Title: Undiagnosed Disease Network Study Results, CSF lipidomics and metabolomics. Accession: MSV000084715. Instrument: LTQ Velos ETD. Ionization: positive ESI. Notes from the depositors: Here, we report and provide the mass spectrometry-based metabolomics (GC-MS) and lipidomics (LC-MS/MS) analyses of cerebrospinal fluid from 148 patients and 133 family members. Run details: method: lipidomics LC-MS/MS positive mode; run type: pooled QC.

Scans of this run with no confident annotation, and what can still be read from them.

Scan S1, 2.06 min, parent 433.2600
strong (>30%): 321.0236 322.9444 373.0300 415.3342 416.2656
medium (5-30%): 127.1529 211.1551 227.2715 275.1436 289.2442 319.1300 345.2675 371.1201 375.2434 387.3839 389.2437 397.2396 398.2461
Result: Precursor loses 2 H2O to 397.2396. Ion formula probably C25H37O6+. Much of the strong signal is not assigned to this ion.

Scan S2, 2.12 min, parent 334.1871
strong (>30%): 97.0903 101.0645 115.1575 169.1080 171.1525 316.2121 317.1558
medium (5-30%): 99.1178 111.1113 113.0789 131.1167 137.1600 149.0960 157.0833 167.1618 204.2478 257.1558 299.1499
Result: Precursor loses H2O + NH3 to 299.1499. By mass alone: 99.1178 C7H15+.

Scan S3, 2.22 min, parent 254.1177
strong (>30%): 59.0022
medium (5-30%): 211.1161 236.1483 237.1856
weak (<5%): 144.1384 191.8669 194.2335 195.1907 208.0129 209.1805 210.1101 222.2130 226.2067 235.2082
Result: Ion formula probably C16H16NO2+. This scan alone may not settle the call. Much of the strong signal is not assigned to this ion.
